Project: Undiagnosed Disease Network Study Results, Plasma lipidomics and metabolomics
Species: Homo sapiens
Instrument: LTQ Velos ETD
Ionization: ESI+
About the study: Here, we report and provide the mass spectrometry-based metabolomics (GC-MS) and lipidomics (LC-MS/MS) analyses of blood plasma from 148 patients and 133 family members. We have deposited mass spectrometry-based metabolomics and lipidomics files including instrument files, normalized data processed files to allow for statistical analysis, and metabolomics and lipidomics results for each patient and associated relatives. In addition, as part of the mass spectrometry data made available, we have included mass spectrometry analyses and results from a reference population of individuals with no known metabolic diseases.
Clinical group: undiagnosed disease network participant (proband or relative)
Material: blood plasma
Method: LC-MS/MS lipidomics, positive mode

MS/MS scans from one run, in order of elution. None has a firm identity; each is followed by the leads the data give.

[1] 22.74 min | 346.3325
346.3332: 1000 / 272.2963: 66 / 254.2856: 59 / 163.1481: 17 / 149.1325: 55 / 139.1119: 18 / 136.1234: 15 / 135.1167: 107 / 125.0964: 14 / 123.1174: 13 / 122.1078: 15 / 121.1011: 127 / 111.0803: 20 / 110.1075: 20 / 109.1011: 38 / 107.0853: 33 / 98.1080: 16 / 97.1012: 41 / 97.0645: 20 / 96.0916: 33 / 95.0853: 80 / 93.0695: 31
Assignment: Fragments with one fitting formula: 139.1119 C9H15O+, 135.1167 C10H15+, 125.0964 C8H13O+, 121.1011 C9H13+, 111.0803 C7H11O+, 109.1011 C8H13+, 107.0853 C8H11+, 97.1012 C7H13+, 97.0645 C6H9O+, 95.0853 C7H11+, 93.0695 C7H9+. No formula scored well. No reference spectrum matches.

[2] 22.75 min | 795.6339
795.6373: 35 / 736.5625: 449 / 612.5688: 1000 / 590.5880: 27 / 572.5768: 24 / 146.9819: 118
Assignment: C44H89N2NaO6P+; most likely C44H89N2O6P as [M+Na]+. No structure assigned. Class: Sphingolipids. (p = 0.76).
Peak formulas, by exact mass: 146.9819 = C2H5NaO4P+ | 736.5625 = C41H80NNaO6P+ | 795.6373 = C44H89N2NaO6P+ (precursor)

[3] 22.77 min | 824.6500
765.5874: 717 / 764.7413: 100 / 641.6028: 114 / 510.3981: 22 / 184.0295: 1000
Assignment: Ion formula probably C48H91NO7P+. This scan alone may not settle the call.

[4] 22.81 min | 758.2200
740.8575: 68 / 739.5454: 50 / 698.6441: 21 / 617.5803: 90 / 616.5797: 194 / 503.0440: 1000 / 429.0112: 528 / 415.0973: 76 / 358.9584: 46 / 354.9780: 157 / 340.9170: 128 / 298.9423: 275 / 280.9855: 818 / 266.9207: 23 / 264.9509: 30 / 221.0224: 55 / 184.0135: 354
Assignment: Likely siloxane background ion. This scan alone may not settle the call. (p = 0.93)

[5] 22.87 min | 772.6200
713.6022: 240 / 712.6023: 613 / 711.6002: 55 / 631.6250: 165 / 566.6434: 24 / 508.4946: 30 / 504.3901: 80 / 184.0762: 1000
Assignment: Ion formula probably C44H87NO7P+. This scan alone may not settle the call. (p = 0.73).
Peak formulas, by exact mass: 184.0762 = C12H10NO+ | 712.6023 = C42H83NO5P+

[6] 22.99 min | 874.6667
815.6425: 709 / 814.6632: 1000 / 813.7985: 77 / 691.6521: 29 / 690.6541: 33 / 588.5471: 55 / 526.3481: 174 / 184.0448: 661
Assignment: Ion formula probably C52H93NO7P+. This scan alone may not settle the call.

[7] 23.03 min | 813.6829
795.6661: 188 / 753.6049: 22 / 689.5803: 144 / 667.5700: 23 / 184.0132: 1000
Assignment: Ion formula probably C47H94N2O6P+. This scan alone may not settle the call. (p = 0.69)

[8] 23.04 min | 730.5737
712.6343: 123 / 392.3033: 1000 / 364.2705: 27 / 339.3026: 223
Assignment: Ion formula C41H81NO7P+; adduct and structure open. This scan alone may not settle the call. (p = 0.98)

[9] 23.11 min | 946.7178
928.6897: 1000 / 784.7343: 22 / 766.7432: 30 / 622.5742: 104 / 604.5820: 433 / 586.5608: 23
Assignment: Ion formula probably C52H100NO13+. This scan alone may not settle the call.

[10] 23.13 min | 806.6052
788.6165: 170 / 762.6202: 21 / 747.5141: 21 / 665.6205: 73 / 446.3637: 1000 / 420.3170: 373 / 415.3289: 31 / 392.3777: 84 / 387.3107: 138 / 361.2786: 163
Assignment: Ion formula probably C47H85NO7P+. (p = 0.75).
Peak formulas, by exact mass: 446.3637 = C28H48NO3+ | 665.6205 = C46H81O2+

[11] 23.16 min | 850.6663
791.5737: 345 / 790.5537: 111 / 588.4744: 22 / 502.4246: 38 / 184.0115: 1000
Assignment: Ion formula probably C50H93NO7P+. This scan alone may not settle the call.

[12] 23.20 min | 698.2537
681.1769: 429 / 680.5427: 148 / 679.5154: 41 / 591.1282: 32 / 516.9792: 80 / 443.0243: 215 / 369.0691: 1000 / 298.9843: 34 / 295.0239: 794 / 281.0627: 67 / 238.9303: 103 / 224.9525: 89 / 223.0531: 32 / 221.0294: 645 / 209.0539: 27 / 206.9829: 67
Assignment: Likely siloxane background ion. This scan alone may not settle the call. (p = 0.93)

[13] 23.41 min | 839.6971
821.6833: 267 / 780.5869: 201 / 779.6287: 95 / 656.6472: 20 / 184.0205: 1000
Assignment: Ion formula probably C49H96N2O6P+. This scan alone may not settle the call. Much of the strong signal is not assigned to this ion.

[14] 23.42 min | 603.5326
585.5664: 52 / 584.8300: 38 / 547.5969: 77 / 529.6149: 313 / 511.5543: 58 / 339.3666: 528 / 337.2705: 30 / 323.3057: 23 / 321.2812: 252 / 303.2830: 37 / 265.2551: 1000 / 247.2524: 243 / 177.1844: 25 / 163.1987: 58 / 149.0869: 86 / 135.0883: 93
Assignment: Ion formula C39H71O4+; adduct and structure open. This scan alone may not settle the call.

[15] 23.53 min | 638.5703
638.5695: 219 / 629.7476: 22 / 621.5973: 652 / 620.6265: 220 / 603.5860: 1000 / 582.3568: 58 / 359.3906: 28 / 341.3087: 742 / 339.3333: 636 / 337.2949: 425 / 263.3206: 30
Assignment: Ion formula probably C39H76NO5+. Much of the strong signal is not assigned to this ion.

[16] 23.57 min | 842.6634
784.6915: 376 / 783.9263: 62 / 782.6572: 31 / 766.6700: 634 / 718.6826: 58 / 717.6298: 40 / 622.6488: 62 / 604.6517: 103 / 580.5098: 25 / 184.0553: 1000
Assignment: Ion formula probably C48H93NO8P+. This scan alone may not settle the call. Much of the strong signal is not assigned to this ion.

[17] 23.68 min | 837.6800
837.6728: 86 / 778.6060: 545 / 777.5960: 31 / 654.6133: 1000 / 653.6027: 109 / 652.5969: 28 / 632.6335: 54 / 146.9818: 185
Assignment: Likely the lipid SM 42:1;O2 (C47H95N2O6P, [M+Na]+). (p = 0.87).
Peak formulas, by exact mass: 146.9818 = C2H5NaO4P+ | 654.6133 = C42H81NNaO2+ | 778.6060 = C44H86NNaO6P+ | 837.6728 = C47H95N2NaO6P+ (precursor)

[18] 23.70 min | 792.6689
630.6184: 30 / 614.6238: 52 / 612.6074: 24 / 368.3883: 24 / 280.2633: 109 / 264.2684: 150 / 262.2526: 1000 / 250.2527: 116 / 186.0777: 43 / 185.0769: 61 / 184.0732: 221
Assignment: A weak lead: HexCer 42:2;O2, C48H91NO8, [M+H-H2O]+. (p = 0.61).
Peak formulas, by exact mass: 184.0732 = C9H12O4+• | 250.2527 = C17H32N+ | 262.2526 = C18H32N+ | 264.2684 = C18H34N+ | 280.2633 = C18H34NO+ | 614.6238 = C42H80NO+

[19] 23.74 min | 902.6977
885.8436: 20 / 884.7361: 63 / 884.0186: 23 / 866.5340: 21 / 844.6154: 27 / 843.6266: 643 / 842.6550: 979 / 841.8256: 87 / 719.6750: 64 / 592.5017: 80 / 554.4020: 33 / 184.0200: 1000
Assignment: Ion formula probably C54H97NO7P+. This scan alone may not settle the call. (p = 0.79).
Peak formulas, by exact mass: 842.6550 = C52H91O6P+• | 843.6266 = C51H88O7P+

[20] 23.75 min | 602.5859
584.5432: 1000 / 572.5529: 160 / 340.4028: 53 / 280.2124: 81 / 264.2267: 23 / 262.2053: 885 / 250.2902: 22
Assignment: Ion formula C40H76NO2+; adduct and structure open. This scan alone may not settle the call. Much of the strong signal is not assigned to this ion.

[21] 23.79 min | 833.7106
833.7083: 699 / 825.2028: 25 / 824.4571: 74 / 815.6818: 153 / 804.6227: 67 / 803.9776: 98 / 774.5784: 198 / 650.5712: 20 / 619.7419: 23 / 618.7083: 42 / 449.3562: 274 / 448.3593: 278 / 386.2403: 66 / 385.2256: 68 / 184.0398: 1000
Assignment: Ion formula probably C47H98N2O7P+. This scan alone may not settle the call.

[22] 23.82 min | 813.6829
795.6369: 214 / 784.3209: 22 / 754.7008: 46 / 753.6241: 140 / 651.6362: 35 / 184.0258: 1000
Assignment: Ion formula probably C47H94N2O6P+. This scan alone may not settle the call.
